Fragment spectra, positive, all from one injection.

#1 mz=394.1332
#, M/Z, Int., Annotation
1, 133.0288, 110, C8H5O2+
2, 150.0511, 140, 
3, 151.0388, 374, C8H7O3+
4, 157.0177, 119, 
5, 178.0488, 421, C9H8NO3+
6, 179.0325, 719, C9H7O4+
7, 182.0420, 237, 
8, 196.0576, 224, 
9, 238.0675, 233, 
10, 246.1031, 111, 
11, 274.0923, 150, C11H16NO7+
12, 275.0781, 131, C14H13NO5+•
13, 316.1082, 261, 
14, 334.1082, 158, 
15, 340.0996, 165, 
16, 358.1134, 904, C15H20NO9+ (loss of 2 H2O)
17, 376.1195, 999, 
18, 377.1260, 173, 
Annotation: Likely formula C15H23NO11 ([M+H]+, ion C15H24NO11+). Confidence 0.81. RT = 0.7 min

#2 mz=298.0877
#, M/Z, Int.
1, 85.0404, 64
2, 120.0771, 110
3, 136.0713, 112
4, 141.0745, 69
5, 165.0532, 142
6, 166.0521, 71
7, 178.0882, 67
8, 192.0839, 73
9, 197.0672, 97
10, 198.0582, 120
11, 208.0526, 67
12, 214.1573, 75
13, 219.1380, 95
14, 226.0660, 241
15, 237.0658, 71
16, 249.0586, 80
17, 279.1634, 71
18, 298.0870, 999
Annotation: Tentative composition C11H17NNaO7+. Another ion of the same compound would help confirm this. RT = 0.8 min

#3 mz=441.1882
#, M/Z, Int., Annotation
1, 97.0488, 53, 
2, 120.0783, 170, 
3, 126.0557, 54, C6H8NO2+
4, 138.0514, 255, 
5, 144.0656, 79, C6H10NO3+
6, 149.0703, 77, C8H9N2O+
7, 166.0832, 247, 
8, 168.0616, 165, 
9, 178.8425, 61, 
10, 186.0737, 56, 
11, 187.0791, 69, 
12, 198.1110, 51, C10H16NO3+
13, 233.0832, 49, 
14, 247.0676, 49, 
15, 276.1065, 999, C11H18NO7+
16, 277.1053, 151, C15H17O5+
17, 374.7856, 49, 
18, 439.2348, 54, 
Annotation: Likely formula C20H28N2O9 ([M+H]+, ion C20H29N2O9+). A better scan would help confirm this. Confidence 0.71. RT = 0.8 min

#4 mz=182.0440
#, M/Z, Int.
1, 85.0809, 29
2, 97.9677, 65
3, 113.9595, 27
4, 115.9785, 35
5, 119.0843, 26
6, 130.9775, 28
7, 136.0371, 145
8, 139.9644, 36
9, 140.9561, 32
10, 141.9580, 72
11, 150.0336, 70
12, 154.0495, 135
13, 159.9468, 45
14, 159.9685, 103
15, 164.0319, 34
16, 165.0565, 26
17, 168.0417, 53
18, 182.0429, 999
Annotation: Tentative composition C8H8NO4+. The call may need more than this one scan. RT = 1.0 min

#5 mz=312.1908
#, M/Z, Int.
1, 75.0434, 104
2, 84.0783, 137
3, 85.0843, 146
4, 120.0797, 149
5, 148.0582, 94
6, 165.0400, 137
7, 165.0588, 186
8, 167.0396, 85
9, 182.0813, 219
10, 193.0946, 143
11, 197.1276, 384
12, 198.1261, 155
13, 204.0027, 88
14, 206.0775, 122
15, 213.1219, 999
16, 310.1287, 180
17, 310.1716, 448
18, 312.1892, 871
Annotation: Low-mass fragments fit 120.0797 C8H10N+, 75.0434 C3H7O2+. No confident formula. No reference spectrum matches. RT = 1.0 min

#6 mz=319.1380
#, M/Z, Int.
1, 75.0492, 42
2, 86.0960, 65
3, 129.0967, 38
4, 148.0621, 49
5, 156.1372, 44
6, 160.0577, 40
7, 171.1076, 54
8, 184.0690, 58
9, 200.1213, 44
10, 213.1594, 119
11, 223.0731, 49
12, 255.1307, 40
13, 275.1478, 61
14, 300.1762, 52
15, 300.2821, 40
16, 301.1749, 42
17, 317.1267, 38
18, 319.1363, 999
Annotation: Losses from the precursor: CO2 to 275.1478. Low-mass fragments fit 86.0960 C5H12N+. Commonly read as 86.0960 (leucine or isoleucine immonium), though other structures fit. No confident formula. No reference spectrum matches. RT = 1.1 min

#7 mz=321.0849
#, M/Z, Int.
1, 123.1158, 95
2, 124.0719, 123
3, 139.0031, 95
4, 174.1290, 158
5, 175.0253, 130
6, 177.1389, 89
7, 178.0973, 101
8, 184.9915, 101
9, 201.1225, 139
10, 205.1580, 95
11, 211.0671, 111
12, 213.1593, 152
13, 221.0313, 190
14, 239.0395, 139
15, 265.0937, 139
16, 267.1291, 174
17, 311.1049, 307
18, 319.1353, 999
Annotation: Losses from the precursor: C6H10O4 to 175.0253. No confident formula. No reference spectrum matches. RT = 1.2 min

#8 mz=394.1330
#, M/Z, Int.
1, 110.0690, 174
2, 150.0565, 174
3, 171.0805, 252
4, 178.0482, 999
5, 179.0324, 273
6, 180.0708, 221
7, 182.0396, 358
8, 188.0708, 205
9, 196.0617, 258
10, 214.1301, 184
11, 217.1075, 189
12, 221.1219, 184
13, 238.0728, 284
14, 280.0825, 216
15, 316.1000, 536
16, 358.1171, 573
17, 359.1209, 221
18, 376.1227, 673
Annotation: Tentative composition C15H24NO11+. A better scan would help confirm this. RT = 1.8 min

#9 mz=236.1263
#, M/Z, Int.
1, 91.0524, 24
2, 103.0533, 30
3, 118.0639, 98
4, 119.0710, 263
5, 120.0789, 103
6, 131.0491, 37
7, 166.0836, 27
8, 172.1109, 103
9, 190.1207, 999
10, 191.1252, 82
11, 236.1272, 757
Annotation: Likely formula C13H17NO3 ([M+H]+, ion C13H18NO3+). RT = 1.9 min

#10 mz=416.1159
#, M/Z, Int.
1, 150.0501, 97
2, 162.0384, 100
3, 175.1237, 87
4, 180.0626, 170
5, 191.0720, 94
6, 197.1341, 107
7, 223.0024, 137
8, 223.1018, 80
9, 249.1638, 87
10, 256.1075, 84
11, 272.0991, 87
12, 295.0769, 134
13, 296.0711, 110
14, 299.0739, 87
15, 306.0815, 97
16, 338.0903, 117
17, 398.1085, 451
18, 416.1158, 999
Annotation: Composition C15H23NNaO11+; not identified further. Another ion of the same compound would help confirm this. RT = 1.9 min

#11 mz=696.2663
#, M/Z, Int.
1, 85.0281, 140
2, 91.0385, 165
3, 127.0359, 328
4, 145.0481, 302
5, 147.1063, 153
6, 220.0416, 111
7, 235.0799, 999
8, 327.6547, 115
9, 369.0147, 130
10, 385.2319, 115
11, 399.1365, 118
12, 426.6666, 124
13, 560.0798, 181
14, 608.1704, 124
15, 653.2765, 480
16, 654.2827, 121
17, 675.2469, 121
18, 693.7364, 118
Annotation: Low-mass fragments fit 91.0385 C3H7O3+, 85.0281 C4H5O2+. No confident formula. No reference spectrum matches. RT = 2.0 min

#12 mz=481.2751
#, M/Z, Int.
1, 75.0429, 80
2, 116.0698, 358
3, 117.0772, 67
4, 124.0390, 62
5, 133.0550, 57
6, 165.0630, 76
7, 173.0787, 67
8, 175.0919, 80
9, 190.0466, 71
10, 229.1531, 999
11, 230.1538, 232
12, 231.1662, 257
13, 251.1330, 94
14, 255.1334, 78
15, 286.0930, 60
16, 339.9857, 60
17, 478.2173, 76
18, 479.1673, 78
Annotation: Low-mass fragments fit 116.0698 C5H10NO2+, 75.0429 C3H7O2+. No confident formula. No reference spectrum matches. RT = 2.1 min

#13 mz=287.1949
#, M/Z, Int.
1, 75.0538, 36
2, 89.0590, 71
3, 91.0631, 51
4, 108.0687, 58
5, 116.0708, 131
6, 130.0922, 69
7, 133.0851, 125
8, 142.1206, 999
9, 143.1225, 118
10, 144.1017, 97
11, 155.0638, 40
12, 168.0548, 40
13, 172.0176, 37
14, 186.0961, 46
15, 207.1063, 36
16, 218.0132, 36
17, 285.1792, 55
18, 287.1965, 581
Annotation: Low-mass fragments fit 116.0708 C5H10NO2+, 89.0590 C4H9O2+. No confident formula. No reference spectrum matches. RT = 2.3 min

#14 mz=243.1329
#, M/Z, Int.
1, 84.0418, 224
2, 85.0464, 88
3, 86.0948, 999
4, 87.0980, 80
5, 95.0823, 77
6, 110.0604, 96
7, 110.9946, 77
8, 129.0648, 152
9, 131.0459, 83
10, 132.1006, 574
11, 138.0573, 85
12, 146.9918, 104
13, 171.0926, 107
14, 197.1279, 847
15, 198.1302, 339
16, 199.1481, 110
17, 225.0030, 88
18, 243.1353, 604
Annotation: Losses from the precursor: CH2O2 to 197.1279. Low-mass fragments fit 129.0648 C5H9N2O2+, 110.0604 C6H8NO+. No confident formula. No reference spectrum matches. RT = 2.4 min

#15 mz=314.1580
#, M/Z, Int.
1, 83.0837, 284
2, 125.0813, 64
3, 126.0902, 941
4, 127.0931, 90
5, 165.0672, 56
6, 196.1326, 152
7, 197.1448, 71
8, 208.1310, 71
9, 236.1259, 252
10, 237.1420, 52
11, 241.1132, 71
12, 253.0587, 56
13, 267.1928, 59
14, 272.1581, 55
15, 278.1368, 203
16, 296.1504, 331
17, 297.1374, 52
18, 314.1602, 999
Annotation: Losses from the precursor: 2 H2O to 278.1368. Low-mass fragments fit 125.0813 C5H9N4+. No confident formula. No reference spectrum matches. RT = 3.3 min

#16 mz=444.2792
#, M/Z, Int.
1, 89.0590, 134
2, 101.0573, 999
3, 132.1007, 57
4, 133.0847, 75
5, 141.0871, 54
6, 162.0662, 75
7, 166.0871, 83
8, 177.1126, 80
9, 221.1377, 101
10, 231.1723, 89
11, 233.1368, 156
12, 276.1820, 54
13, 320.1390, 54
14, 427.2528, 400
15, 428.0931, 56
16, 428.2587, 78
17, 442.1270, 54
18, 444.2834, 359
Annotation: Losses from the precursor: NH3 to 427.2528. Low-mass fragments fit 89.0590 C4H9O2+. No confident formula. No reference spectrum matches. RT = 3.3 min

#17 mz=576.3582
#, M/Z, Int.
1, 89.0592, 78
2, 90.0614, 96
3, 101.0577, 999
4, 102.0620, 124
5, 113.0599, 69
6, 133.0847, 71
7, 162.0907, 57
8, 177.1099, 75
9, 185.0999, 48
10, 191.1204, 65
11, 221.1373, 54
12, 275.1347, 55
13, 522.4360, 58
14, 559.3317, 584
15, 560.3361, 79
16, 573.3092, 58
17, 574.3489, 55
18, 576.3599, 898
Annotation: Tentative composition C25H54NO13+. RT = 3.5 min

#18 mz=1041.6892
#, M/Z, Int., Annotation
1, 161.1289, 42, 
2, 187.1467, 49, C14H19+
3, 249.1486, 47, C15H21O3+
4, 403.2942, 60, 
5, 421.3100, 73, C29H41O2+
6, 449.3033, 129, C30H41O3+
7, 455.3137, 95, C29H43O4+
8, 459.3381, 60, 
9, 467.3148, 170, C30H43O4+
10, 468.3182, 74, 
11, 485.3257, 999, C30H45O5+
12, 486.3289, 324, 
13, 487.3310, 71, 
14, 503.3373, 192, C30H47O6+
15, 504.3357, 78, 
16, 521.3451, 574, 
17, 522.3498, 175, 
18, 1041.6930, 89, C60H97O14+ precursor
Annotation: Likely formula C30H48O7 ([2M+H]+, ion C60H97O14+). Another ion of the same compound would help confirm this. Confidence 0.74. RT = 4.1 min

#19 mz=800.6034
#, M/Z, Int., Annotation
1, 161.1286, 41, 
2, 229.1565, 45, 
3, 247.1686, 39, 
4, 319.2395, 53, C24H31+
5, 337.2501, 209, C24H33O+
6, 338.2551, 60, 
7, 355.2626, 738, C24H35O2+
8, 356.2631, 138, 
9, 357.2771, 208, C24H37O2+
10, 373.2725, 554, C24H37O3+
11, 374.2754, 103, 
12, 375.2845, 52, 
13, 408.3097, 999, C24H42NO4+
14, 409.3139, 291, 
15, 410.2600, 76, 
16, 410.3195, 111, 
17, 413.2658, 718, C26H37O4+
18, 414.2694, 86, 
Annotation: Tentative composition C48H82NO8+. Confidence 0.62. RT = 5.4 min

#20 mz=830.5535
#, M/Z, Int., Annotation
1, 133.0833, 52, 
2, 149.1283, 65, 
3, 205.1947, 54, C15H25+
4, 299.2575, 599, C18H35O3+
5, 300.2577, 104, 
6, 337.2552, 49, 
7, 383.3166, 112, C23H43O4+
8, 422.2667, 223, 
9, 423.2716, 62, 
10, 430.7304, 52, 
11, 440.2765, 999, 
12, 441.2791, 192, 
13, 442.2907, 58, C20H45NO7P+
14, 633.3779, 52, C32H58O10P+
15, 767.4105, 75, 
16, 827.3633, 77, 
17, 828.4299, 67, 
18, 829.0258, 60, 
Annotation: Tentative composition C44H81NO11P+. Confidence 0.59. RT = 5.5 min

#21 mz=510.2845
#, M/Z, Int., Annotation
1, 106.0487, 162, C3H8NO3+
2, 114.0892, 111, 
3, 117.0680, 102, 
4, 129.0696, 138, C10H9+
5, 155.0109, 144, C3H8O5P+
6, 175.1429, 114, 
7, 218.1165, 144, C13H16NO2+
8, 261.1207, 156, 
9, 325.2740, 999, C20H37O3+
10, 326.2731, 282, 
11, 338.2625, 120, 
12, 389.1959, 114, C18H32NO6P+•
13, 405.2392, 147, C20H38O6P+
14, 406.2366, 138, C19H37NO6P+
15, 430.3244, 141, 
16, 441.3398, 129, 
17, 450.2215, 141, C20H37NO8P+ (loss of C3H8O)
18, 492.2715, 246, C23H43NO8P+ (loss of H2O)
Annotation: Tentatively the lipid LPS 17:1 (C23H44NO9P, [M+H]+). Confidence 0.69. RT = 5.6 min

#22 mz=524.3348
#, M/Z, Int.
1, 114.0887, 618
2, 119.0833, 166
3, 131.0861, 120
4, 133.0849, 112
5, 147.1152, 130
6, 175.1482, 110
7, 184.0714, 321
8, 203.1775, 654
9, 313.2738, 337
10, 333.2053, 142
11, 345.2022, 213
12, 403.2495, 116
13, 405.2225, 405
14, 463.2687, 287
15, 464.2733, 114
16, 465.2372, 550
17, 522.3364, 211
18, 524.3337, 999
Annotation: Tentative composition C25H51NO8P+. RT = 6.1 min

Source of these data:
Organism or sample type: Homo sapiens
Mass spectrometer: maXis
Study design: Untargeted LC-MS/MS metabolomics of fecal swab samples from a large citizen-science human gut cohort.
Run details: material: feces; clinical group: unhealthy (not otherwise specified); extract: 90% ethanol, resuspended in 50% methanol
Project: AmericanGut3K dataset
